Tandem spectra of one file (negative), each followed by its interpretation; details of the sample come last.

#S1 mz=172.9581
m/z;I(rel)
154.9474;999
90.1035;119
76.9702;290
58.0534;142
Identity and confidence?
Likely inorganic or metal-containing ion. The spectrum may be mixed. It comes off at 150 s. CE 77.

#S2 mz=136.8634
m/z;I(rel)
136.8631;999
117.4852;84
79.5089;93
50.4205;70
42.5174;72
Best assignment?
Likely inorganic or metal-containing ion. A better scan would help confirm this. The spectrum may be mixed. It comes off at 150 s. CE 77.

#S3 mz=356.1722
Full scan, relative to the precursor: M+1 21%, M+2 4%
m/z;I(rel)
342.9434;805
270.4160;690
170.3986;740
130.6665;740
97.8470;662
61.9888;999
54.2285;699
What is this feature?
Ion formula probably C17H26NO7-. A better scan would help confirm this. Some main peaks are unassigned, so the spectrum may be mixed. It comes off at 150 s. CE 77.

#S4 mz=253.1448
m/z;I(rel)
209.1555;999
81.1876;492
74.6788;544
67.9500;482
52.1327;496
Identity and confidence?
Ion formula probably C14H21O4-. A better scan would help confirm this. The spectrum may be mixed. It comes off at 150 s. CE 77.

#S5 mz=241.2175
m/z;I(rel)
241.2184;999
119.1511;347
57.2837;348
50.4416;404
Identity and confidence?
Composition C15H29O2-; not identified further. A better scan would help confirm this. Some main peaks are unassigned, so the spectrum may be mixed. The spectrum may be mixed. It comes off at 150 s. CE 77.

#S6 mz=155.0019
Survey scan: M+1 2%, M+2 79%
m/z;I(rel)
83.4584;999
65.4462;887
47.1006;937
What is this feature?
Ion formula probably C3H7O5S-. A better scan would help confirm this. Some main peaks are unassigned, so the spectrum may be mixed. It comes off at 151 s. CE 77.

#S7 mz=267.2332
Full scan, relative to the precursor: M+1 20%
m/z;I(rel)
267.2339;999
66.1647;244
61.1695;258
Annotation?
Ion formula probably C17H31O2-. A better scan would help confirm this. It comes off at 151 s. CE 77.

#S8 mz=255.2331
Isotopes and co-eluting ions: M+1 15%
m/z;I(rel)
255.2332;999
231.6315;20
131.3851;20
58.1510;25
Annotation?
Composition C16H31O2-; not identified further. A better scan would help confirm this. It comes off at 152 s. CE 77.

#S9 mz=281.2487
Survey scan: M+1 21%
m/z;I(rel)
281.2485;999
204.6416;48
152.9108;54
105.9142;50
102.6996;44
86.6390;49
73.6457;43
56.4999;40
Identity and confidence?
Composition C18H33O2-; not identified further. A better scan would help confirm this. It comes off at 152 s. CE 77.

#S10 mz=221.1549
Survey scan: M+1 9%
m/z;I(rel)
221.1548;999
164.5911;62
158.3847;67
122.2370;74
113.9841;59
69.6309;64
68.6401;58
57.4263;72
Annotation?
Composition C14H21O2-; not identified further. May be an in-source fragment. It comes off at 152 s. CE 77.

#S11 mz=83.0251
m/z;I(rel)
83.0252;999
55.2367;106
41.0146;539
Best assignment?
C3H3N2O-; most likely C3H4N2O as [M-H]-. No structure assigned. A better scan would help confirm this. It comes off at 153 s. CE 77.
Possible structures for C3H4N2O [M-H]- (probability): 0.26 Cyanoacetamide, N#CCC(N)=O | 0.05 1,3-Dihydroimidazol-2-one, O=c1[nH]cc[nH]1 | 0.69 something else

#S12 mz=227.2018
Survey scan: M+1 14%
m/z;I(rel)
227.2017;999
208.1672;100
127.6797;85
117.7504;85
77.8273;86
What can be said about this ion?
Composition C14H27O2-; not identified further. A better scan would help confirm this. It comes off at 153 s. CE 77.

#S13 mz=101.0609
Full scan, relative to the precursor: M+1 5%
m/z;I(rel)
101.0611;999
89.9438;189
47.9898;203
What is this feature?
Composition C5H9O2-; not identified further. A better scan would help confirm this. It comes off at 153 s. CE 77.

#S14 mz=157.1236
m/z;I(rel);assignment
157.1238;381;C9H17O2- precursor
119.9384;88;
112.9224;77;
59.0139;999;C2H3O2- (C7H14 lost)
58.9757;81;
Annotation?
Ion formula probably C9H17O2-. The spectrum may be mixed. It comes off at 153 s. CE 77.
Possible structures for C9H18O2 [M-H]- (probability): 0.25 Heptyl acetate, CCCCCCCOC(C)=O | 0.75 something else

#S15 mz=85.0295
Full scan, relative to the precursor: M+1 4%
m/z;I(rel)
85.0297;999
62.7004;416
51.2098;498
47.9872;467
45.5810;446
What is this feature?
Composition C4H5O2-; not identified further. May be an in-source fragment. Some main peaks are unassigned, so the spectrum may be mixed. It comes off at 154 s. CE 77.

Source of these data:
MS platform: Thermo Orbitrap Exploris 240
Run type: blank
Run details: material: Bacterial cells
Dataset: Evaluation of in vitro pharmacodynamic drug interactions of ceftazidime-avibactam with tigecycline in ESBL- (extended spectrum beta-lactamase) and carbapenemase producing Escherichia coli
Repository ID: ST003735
